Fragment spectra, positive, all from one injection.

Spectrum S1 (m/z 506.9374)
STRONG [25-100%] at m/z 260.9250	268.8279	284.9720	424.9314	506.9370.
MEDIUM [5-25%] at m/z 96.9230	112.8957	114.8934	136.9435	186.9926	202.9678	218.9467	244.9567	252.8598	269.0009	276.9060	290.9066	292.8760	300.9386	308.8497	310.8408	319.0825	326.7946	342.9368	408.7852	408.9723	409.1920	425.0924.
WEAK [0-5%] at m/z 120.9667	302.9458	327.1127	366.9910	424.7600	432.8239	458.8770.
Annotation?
Reads as inorganic or metal-containing ion. Eluted at 0.4 min.

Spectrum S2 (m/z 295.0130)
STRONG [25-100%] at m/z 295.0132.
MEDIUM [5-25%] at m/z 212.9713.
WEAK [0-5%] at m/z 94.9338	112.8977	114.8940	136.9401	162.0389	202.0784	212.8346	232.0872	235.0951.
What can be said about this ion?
Reads as inorganic or metal-containing ion. This scan alone may not settle the call. Eluted at 0.4 min.

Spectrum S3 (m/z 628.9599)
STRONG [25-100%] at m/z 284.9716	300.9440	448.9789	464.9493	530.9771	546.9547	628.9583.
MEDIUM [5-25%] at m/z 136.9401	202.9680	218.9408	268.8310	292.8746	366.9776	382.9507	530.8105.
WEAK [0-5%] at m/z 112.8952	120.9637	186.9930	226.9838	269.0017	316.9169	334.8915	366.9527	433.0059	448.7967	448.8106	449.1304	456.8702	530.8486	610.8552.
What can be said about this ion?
Reads as inorganic or metal-containing ion. Eluted at 0.4 min.

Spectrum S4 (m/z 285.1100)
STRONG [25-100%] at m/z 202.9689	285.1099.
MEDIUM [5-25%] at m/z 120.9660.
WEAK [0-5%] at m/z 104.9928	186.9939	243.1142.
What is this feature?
Best ion formula, uncertain: C12H22KO5+. This ion alone may not settle the call. Eluted at 0.4 min.

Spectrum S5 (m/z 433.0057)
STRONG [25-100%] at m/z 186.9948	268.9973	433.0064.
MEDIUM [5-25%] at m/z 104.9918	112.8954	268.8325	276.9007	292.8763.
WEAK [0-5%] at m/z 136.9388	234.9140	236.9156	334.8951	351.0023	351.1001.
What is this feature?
Likely salt cluster ion: C10H15O10Na6+. Eluted at 0.4 min.

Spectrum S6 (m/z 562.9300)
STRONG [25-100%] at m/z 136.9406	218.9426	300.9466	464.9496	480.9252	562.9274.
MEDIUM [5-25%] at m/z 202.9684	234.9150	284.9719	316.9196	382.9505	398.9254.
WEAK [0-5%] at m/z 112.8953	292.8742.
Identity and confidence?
Reads as inorganic or metal-containing ion. Eluted at 0.4 min.

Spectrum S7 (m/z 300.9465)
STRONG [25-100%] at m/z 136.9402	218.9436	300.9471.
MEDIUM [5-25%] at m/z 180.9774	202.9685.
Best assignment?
Reads as inorganic or metal-containing ion. Eluted at 0.4 min.

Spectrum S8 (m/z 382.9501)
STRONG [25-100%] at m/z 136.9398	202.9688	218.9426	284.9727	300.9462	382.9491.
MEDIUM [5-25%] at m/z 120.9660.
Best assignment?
Reads as inorganic or metal-containing ion. Eluted at 0.4 min.

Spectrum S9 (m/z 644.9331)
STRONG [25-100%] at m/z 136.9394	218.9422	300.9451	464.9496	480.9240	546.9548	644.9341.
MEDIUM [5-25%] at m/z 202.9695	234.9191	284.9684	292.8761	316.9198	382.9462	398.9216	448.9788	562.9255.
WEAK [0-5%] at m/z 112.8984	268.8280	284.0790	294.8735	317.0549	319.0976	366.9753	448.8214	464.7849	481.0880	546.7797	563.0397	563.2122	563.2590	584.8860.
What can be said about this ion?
Reads as inorganic or metal-containing ion. Eluted at 0.4 min.

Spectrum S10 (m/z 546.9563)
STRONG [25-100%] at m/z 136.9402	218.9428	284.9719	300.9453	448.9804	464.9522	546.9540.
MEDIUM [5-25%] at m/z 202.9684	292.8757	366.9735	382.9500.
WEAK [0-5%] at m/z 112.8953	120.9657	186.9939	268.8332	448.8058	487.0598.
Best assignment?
Reads as inorganic or metal-containing ion. Eluted at 0.4 min.

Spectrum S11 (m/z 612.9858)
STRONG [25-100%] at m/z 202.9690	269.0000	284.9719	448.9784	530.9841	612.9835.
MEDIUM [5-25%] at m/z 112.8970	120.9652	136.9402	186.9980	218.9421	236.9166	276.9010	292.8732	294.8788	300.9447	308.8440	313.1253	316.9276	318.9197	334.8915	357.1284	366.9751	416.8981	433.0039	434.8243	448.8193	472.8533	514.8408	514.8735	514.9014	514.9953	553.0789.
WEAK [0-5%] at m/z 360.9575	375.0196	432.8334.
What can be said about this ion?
Reads as inorganic or metal-containing ion. Eluted at 0.4 min.

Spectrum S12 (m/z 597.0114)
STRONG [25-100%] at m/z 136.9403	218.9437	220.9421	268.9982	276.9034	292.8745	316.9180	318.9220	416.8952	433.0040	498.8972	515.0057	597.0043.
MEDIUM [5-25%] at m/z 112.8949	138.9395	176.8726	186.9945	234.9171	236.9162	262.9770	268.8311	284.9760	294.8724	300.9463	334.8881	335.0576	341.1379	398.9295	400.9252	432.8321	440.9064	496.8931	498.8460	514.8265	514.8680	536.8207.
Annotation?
Reads as inorganic or metal-containing ion. Eluted at 0.4 min.

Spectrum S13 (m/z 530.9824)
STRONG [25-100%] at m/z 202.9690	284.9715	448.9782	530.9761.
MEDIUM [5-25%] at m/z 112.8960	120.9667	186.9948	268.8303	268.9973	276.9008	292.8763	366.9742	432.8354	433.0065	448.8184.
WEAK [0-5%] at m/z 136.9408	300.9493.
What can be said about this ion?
Reads as inorganic or metal-containing ion. Eluted at 0.4 min.

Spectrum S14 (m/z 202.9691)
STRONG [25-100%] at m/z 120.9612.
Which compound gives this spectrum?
Reads as inorganic or metal-containing ion. Eluted at 0.4 min.

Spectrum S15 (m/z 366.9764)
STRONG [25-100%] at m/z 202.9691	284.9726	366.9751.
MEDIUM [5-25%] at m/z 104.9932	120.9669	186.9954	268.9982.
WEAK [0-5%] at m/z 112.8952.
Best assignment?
Reads as inorganic or metal-containing ion. Eluted at 0.4 min.

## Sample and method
Source: Homo sapiens
This injection: method: reversed-phase LC-MS, positive mode, QTOF; material: plasma; clinical group: scleroderma, high risk, borderline pulmonary pressures; treatment: rest
Dataset: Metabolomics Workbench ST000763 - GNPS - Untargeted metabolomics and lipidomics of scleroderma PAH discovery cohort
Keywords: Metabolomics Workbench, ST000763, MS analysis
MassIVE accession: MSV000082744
